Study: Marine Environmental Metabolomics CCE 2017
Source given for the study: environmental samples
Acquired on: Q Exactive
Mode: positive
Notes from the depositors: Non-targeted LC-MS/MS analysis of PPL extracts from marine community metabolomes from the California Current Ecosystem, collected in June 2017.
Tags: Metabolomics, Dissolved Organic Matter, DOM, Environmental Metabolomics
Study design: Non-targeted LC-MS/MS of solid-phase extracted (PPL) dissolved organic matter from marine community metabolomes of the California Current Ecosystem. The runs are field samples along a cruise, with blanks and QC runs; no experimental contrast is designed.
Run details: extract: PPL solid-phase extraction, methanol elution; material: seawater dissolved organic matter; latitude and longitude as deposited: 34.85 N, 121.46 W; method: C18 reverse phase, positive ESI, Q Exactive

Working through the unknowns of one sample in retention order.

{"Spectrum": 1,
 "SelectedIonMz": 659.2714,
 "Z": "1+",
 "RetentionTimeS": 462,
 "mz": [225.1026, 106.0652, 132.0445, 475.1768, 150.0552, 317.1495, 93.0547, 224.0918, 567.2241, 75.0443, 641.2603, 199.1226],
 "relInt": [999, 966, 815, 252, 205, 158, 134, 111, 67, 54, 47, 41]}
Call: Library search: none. Formula: undetermined. Fragments with one fitting formula: 106.0652 C7H8N+, 93.0547 C3H9O3+, 75.0443 C3H7O2+.

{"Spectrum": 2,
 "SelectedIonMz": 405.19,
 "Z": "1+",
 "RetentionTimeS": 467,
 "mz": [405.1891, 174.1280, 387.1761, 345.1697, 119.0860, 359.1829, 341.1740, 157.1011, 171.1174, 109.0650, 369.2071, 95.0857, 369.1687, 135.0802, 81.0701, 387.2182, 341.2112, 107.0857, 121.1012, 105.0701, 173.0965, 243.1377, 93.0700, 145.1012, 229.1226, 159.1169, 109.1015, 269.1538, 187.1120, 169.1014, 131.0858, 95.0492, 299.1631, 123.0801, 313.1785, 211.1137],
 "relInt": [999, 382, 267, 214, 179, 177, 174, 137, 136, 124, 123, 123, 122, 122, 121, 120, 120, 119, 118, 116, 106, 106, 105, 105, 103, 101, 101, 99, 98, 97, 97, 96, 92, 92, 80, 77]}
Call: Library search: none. Formula: undetermined. Fragments with one fitting formula: 174.1280 C12H16N+, 171.1174 C13H15+, 169.1014 C13H13+, 159.1169 C12H15+, 131.0858 C10H11+, 121.1012 C9H13+, 119.0860 C9H11+, 109.1015 C8H13+, 109.0650 C7H9O+, 107.0857 C8H11+, 105.0701 C8H9+, 95.0857 C7H11+, 93.0700 C7H9+, 81.0701 C6H9+.

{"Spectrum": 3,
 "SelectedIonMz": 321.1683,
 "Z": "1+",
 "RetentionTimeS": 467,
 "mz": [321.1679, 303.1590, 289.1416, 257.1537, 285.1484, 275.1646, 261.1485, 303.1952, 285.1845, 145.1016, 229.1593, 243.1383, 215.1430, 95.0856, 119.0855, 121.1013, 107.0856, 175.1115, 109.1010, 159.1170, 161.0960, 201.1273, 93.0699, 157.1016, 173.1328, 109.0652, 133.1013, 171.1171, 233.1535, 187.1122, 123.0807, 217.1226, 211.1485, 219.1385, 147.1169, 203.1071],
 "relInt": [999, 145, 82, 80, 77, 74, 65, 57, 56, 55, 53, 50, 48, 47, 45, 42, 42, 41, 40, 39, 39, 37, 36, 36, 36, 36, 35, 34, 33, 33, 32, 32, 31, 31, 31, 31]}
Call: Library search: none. Formula: undetermined. Fragments with one fitting formula: 173.1328 C13H17+, 171.1171 C13H15+, 159.1170 C12H15+, 147.1169 C11H15+, 123.0807 C8H11O+, 121.1013 C9H13+, 119.0855 C9H11+, 109.1010 C8H13+, 109.0652 C7H9O+, 107.0856 C8H11+, 95.0856 C7H11+, 93.0699 C7H9+.

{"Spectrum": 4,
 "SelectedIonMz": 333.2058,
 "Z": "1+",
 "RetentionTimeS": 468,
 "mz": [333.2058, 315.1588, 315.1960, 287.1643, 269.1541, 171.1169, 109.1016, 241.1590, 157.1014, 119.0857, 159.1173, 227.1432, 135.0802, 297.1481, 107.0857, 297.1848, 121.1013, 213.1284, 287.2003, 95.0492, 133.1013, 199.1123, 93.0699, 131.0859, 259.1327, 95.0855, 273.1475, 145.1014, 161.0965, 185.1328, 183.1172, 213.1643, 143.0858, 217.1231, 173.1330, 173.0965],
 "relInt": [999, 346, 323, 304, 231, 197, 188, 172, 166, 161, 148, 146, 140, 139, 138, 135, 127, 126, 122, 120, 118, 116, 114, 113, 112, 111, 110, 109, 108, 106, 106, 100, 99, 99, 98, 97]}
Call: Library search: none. Formula: undetermined. Fragments with one fitting formula: 173.1330 C13H17+, 171.1169 C13H15+, 159.1173 C12H15+, 143.0858 C11H11+, 131.0859 C10H11+, 121.1013 C9H13+, 119.0857 C9H11+, 109.1016 C8H13+, 107.0857 C8H11+, 95.0855 C7H11+, 95.0492 C6H7O+, 93.0699 C7H9+.

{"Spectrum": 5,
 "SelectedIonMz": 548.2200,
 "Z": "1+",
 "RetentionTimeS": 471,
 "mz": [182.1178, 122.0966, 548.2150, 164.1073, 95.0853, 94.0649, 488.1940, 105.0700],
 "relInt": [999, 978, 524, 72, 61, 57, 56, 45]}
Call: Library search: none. Formula: undetermined. Fragments with one fitting formula: 164.1073 C10H14NO+, 122.0966 C8H12N+, 95.0853 C7H11+, 94.0649 C6H8N+.

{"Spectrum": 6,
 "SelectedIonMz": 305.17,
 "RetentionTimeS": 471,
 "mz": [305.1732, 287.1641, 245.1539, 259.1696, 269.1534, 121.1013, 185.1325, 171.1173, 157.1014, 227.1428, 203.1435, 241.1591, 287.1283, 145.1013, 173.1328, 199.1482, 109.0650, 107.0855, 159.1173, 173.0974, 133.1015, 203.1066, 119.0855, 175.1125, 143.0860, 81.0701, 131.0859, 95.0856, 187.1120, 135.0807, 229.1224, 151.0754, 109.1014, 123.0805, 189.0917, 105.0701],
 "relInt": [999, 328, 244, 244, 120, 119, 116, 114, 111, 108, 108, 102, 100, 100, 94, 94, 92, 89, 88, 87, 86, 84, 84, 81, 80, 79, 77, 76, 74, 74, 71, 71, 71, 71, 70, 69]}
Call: Probably not a sample metabolite as such: calcium adduct ion, CaC13H31NO2S+. Confidence 0.53.

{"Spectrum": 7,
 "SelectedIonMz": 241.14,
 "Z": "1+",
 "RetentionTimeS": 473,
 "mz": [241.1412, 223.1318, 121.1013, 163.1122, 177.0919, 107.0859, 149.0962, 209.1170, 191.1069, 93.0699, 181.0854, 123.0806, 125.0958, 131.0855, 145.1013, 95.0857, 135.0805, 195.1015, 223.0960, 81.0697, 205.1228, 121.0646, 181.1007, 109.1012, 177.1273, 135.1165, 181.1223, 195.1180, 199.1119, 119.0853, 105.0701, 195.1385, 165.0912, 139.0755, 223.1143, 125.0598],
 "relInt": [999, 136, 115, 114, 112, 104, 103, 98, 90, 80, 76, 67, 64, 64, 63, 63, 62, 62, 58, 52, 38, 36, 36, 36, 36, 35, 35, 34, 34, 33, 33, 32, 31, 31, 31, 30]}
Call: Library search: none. Formula: undetermined.

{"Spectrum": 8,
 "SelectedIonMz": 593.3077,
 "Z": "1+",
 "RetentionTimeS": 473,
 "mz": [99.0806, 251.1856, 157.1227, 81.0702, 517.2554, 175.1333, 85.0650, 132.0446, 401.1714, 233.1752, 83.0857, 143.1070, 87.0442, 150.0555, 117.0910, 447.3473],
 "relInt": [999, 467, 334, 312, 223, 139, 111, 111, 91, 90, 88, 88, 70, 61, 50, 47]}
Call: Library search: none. Formula: undetermined. Fragments with one fitting formula: 157.1227 C9H17O2+, 143.1070 C8H15O2+, 99.0806 C6H11O+, 87.0442 C4H7O2+, 85.0650 C5H9O+, 83.0857 C6H11+, 81.0702 C6H9+.

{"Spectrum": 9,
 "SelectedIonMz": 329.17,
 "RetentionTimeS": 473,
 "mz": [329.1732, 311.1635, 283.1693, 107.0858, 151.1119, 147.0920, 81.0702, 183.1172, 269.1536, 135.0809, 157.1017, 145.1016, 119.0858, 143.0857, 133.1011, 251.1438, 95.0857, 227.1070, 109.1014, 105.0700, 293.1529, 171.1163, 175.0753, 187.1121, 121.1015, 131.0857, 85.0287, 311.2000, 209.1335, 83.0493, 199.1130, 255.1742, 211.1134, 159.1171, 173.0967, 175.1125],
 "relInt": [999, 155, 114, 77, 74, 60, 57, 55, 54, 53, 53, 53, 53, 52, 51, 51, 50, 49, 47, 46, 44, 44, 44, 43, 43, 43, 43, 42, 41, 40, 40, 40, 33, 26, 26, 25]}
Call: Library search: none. Formula: undetermined. Fragments with one fitting formula: 171.1163 C13H15+, 159.1171 C12H15+, 151.1119 C10H15O+, 147.0920 C9H11N2+, 143.0857 C11H11+, 135.0809 C9H11O+, 131.0857 C10H11+, 121.1015 C9H13+, 119.0858 C9H11+, 109.1014 C8H13+, 107.0858 C8H11+, 105.0700 C8H9+, 95.0857 C7H11+, 85.0287 C4H5O2+, 83.0493 C5H7O+, 81.0702 C6H9+.

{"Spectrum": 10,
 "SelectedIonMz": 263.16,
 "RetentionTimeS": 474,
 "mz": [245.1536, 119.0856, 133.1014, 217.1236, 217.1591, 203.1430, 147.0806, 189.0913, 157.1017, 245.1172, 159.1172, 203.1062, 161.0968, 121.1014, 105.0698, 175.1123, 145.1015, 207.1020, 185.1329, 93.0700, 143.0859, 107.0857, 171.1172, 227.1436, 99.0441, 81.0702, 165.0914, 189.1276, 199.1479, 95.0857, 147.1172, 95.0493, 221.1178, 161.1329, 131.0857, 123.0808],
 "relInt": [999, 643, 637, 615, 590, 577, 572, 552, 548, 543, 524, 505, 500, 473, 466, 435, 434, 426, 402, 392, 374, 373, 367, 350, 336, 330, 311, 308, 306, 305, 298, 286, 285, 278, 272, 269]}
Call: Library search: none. Formula: undetermined. Fragments with one fitting formula: 171.1172 C13H15+, 161.1329 C12H17+, 147.1172 C11H15+, 143.0859 C11H11+, 107.0857 C8H11+, 99.0441 C5H7O2+, 95.0857 C7H11+, 95.0493 C6H7O+, 93.0700 C7H9+, 81.0702 C6H9+.

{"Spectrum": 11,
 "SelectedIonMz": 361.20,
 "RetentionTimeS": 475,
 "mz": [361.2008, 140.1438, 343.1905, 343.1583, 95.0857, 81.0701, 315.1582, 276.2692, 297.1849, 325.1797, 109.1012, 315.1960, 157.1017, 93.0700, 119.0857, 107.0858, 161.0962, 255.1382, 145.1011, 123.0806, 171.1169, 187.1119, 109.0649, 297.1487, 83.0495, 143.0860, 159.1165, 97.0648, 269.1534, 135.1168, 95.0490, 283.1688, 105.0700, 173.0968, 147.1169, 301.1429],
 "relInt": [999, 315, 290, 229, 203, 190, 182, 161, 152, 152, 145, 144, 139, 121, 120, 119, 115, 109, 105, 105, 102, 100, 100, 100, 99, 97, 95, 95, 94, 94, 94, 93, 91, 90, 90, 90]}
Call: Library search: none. Formula: undetermined. Fragments with one fitting formula: 171.1169 C13H15+, 159.1165 C12H15+, 147.1169 C11H15+, 143.0860 C11H11+, 140.1438 C9H18N+, 135.1168 C10H15+, 123.0806 C8H11O+, 119.0857 C9H11+, 109.1012 C8H13+, 109.0649 C7H9O+, 107.0858 C8H11+, 105.0700 C8H9+, 95.0857 C7H11+, 93.0700 C7H9+, 83.0495 C5H7O+, 81.0701 C6H9+.

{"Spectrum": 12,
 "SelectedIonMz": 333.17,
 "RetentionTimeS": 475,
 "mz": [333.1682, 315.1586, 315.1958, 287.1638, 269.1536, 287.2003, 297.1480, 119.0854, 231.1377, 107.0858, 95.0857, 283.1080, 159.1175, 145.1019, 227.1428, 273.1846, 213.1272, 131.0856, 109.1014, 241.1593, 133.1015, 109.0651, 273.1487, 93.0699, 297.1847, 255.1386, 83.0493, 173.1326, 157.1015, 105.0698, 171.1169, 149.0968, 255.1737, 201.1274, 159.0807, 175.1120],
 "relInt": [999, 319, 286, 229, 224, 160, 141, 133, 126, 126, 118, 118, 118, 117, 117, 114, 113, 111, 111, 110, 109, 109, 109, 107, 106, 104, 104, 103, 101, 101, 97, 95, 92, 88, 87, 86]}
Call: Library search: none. Formula: undetermined. Fragments with one fitting formula: 173.1326 C13H17+, 171.1169 C13H15+, 159.1175 C12H15+, 149.0968 C10H13O+, 131.0856 C10H11+, 119.0854 C9H11+, 109.1014 C8H13+, 109.0651 C7H9O+, 107.0858 C8H11+, 105.0698 C8H9+, 95.0857 C7H11+, 93.0699 C7H9+, 83.0493 C5H7O+.

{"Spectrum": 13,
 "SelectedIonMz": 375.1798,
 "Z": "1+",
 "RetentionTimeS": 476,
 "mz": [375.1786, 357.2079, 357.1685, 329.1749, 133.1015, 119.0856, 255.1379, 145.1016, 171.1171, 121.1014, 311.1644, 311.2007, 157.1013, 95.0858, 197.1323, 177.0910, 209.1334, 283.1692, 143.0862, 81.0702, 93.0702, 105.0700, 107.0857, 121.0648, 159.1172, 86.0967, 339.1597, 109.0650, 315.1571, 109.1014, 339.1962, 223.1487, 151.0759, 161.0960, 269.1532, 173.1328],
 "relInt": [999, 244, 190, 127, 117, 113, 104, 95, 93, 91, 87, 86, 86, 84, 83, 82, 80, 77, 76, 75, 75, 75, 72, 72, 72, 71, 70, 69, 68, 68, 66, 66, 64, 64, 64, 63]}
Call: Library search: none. Formula: undetermined. Fragments with one fitting formula: 173.1328 C13H17+, 171.1171 C13H15+, 159.1172 C12H15+, 143.0862 C11H11+, 121.1014 C9H13+, 119.0856 C9H11+, 109.1014 C8H13+, 109.0650 C7H9O+, 107.0857 C8H11+, 105.0700 C8H9+, 95.0858 C7H11+, 93.0702 C7H9+, 86.0967 C5H12N+, 81.0702 C6H9+. Often a marker: 86.0967 (leucine or isoleucine immonium); isomers are possible.

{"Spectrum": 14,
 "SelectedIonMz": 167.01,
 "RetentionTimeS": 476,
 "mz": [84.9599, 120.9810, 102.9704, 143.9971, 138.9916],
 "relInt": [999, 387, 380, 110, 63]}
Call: Probably not a sample metabolite as such: calcium adduct ion, CaC3H8N2O2Na+. Confidence 0.86.

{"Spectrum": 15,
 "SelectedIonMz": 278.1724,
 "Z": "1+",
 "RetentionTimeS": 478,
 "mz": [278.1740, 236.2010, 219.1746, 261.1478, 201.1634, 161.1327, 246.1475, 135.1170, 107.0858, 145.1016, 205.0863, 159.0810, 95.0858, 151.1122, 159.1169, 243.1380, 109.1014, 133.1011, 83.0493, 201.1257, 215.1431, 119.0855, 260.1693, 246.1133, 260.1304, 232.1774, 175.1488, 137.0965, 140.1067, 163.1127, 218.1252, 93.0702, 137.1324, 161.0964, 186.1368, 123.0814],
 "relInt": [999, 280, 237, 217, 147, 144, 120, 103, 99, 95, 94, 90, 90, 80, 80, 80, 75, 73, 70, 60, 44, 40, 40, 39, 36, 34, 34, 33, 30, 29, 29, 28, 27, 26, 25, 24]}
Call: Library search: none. Formula: undetermined. Fragments with one fitting formula: 151.1122 C10H15O+, 137.1324 C10H17+, 137.0965 C9H13O+, 135.1170 C10H15+, 123.0814 C8H11O+, 109.1014 C8H13+, 107.0858 C8H11+, 95.0858 C7H11+, 93.0702 C7H9+, 83.0493 C5H7O+.

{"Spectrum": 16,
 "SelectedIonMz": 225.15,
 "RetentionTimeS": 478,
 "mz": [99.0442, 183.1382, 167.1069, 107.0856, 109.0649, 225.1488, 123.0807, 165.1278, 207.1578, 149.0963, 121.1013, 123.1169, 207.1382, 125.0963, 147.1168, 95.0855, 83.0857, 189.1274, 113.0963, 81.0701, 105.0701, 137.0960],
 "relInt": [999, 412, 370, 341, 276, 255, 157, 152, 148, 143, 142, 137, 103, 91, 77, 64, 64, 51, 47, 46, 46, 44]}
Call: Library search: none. Formula: undetermined. Fragments with one fitting formula: 165.1278 C11H17O+, 149.0963 C10H13O+, 147.1168 C11H15+, 125.0963 C8H13O+, 123.1169 C9H15+, 123.0807 C8H11O+, 121.1013 C9H13+, 109.0649 C7H9O+, 107.0856 C8H11+, 99.0442 C5H7O2+, 95.0855 C7H11+, 83.0857 C6H11+.
